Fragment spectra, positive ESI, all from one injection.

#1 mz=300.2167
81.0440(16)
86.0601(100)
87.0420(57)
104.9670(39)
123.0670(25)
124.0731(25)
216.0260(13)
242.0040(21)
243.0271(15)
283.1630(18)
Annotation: Ion C16H30NO4+, likely [M+H]+ of C16H29NO4; structure open. Much of the strong signal is not assigned to this ion. Observed at 495 s.

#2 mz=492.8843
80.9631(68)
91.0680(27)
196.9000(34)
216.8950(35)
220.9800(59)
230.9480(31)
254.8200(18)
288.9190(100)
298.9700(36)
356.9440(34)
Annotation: Likely inorganic or metal-containing ion. (p = 0.65). Observed at 495 s.

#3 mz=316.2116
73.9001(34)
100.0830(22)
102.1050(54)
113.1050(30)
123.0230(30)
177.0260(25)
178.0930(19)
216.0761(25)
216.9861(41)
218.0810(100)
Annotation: Ion formula C16H30NO5+; adduct and structure open. A better scan would help confirm this. Much of the strong signal is not assigned to this ion. Observed at 496 s.

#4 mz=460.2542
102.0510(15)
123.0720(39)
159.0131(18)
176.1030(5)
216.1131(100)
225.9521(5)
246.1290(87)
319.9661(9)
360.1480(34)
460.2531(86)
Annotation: Best ion formula, uncertain: C22H38NO9+. A better scan would help confirm this. Observed at 496 s.

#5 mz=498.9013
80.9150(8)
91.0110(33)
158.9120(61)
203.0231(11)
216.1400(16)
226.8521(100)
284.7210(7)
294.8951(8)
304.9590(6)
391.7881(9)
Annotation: Likely salt cluster ion: C7H3O10F6Na6+. A better scan would help confirm this. (p = 0.94). Observed at 496 s.

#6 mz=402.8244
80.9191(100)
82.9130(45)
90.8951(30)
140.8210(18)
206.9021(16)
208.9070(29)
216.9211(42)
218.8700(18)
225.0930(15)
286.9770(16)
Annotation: Likely inorganic or metal-containing ion. (p = 0.65). Observed at 496 s.

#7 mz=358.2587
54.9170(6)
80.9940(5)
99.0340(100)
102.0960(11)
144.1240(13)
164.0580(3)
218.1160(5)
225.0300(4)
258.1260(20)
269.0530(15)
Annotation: Best ion formula, uncertain: C19H36NO5+. A better scan would help confirm this. Much of the strong signal is not assigned to this ion. Observed at 496 s.

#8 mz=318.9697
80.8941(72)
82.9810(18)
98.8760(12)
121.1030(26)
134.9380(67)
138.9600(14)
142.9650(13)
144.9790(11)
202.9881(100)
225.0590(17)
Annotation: Likely inorganic or metal-containing ion. A better scan would help confirm this. (p = 0.78). Observed at 496 s.

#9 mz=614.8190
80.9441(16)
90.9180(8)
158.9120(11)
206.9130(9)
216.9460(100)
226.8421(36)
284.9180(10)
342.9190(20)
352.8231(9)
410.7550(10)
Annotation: Likely inorganic or metal-containing ion. (p = 0.65). Observed at 497 s.

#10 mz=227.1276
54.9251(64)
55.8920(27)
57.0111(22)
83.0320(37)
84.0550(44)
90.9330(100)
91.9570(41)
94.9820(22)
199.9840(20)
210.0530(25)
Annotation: Formula: undetermined. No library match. Observed at 497 s.

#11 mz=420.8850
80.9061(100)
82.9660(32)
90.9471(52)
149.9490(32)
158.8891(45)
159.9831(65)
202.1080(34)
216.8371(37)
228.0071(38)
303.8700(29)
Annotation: Likely inorganic or metal-containing ion. A better scan would help confirm this. (p = 0.78). Observed at 497 s.

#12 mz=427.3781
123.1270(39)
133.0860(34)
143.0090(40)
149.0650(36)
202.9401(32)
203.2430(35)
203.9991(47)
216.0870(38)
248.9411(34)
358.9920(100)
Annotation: Best ion formula, uncertain: C26H51O4+. Much of the strong signal is not assigned to this ion. Observed at 497 s.

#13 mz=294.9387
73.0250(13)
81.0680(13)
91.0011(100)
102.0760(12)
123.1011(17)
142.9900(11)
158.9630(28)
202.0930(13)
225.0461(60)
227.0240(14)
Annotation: Likely salt cluster ion: C4O4F6Na3+. A better scan would help confirm this. (p = 0.87). Observed at 497 s.

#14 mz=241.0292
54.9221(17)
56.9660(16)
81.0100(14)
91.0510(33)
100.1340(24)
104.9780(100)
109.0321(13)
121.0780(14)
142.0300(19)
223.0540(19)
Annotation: Best ion formula, uncertain: C12H10NaO2S+. This ion alone may not settle the call. Observed at 497 s.

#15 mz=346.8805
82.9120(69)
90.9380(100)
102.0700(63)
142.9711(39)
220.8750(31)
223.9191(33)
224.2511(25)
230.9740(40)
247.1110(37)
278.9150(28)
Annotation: Likely inorganic or metal-containing ion. A better scan would help confirm this. (p = 0.78). Observed at 498 s.

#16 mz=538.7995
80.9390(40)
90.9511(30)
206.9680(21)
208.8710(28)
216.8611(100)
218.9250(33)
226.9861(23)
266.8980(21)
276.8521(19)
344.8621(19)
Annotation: Likely inorganic or metal-containing ion. (p = 0.65). Observed at 498 s.

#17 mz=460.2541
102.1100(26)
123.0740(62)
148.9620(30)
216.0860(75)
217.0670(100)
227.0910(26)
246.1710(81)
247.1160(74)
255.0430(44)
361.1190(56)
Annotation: Best ion formula, uncertain: C22H38NO9+. A better scan would help confirm this. Much of the strong signal is not assigned to this ion. Observed at 498 s.

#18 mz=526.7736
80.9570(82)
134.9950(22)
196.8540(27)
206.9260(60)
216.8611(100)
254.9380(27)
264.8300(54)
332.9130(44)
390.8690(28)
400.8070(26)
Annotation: Likely inorganic or metal-containing ion. (p = 0.65). Observed at 498 s.

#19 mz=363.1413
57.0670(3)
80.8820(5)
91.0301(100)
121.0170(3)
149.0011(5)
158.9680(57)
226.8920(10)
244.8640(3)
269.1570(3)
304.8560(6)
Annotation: Best ion formula, uncertain: C17H24NaO7+. This ion alone may not settle the call. Much of the strong signal is not assigned to this ion. Observed at 499 s.

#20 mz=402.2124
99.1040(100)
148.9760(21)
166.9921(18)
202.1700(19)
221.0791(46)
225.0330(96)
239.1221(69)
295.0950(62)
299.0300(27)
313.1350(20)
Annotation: Best ion formula, uncertain: C19H32NO8+. A better scan would help confirm this. Much of the strong signal is not assigned to this ion. Observed at 500 s.

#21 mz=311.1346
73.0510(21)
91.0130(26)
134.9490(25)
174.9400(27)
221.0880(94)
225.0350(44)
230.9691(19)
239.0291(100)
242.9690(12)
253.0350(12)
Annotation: Likely siloxane background ion. A better scan would help confirm this. (p = 0.93). Observed at 500 s.

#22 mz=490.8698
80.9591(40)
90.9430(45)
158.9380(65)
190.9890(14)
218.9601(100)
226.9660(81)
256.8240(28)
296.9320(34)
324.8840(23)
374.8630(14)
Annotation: Likely inorganic or metal-containing ion. (p = 0.65). Observed at 500 s.

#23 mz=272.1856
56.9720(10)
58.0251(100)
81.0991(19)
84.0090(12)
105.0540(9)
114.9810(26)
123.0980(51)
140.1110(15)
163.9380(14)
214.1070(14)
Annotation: Ion formula C14H26NO4+; adduct and structure open. A better scan would help confirm this. Much of the strong signal is not assigned to this ion. Observed at 500 s.

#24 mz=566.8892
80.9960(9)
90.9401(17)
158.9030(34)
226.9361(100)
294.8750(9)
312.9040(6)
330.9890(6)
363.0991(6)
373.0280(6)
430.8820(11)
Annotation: Likely inorganic or metal-containing ion. (p = 0.65). Observed at 500 s.

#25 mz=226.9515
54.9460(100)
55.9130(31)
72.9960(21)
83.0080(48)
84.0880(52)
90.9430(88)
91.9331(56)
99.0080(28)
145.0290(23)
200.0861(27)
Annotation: Formula: undetermined. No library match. Observed at 500 s.

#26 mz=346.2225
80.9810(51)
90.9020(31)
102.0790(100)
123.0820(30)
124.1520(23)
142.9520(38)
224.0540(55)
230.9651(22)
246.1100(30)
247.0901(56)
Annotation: Best ion formula, uncertain: C17H32NO6+. Much of the strong signal is not assigned to this ion. Observed at 500 s.

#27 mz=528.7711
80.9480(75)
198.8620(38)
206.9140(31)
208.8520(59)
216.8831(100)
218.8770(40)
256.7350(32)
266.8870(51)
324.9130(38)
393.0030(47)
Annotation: Likely inorganic or metal-containing ion. (p = 0.65). Observed at 500 s.

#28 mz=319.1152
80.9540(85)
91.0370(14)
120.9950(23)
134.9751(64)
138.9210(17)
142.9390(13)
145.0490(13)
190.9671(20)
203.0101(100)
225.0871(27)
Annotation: Best ion formula, uncertain: C15H20NaO6+. Much of the strong signal is not assigned to this ion. Observed at 500 s.

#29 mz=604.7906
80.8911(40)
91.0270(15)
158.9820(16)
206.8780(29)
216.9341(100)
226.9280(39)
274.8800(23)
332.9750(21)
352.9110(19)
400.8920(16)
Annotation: Likely inorganic or metal-containing ion. (p = 0.65). Observed at 500 s.

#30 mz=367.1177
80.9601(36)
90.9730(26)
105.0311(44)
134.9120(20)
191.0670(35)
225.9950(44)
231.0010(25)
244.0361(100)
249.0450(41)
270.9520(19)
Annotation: Best ion formula, uncertain: C21H19O6+. Much of the strong signal is not assigned to this ion. Observed at 501 s.

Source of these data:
Sample origin: Homo sapiens
Mass spectrometer: Orbitrap Eclipse
Material: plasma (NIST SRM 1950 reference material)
Method: MS/MS in quadrupole linear ion trap
Data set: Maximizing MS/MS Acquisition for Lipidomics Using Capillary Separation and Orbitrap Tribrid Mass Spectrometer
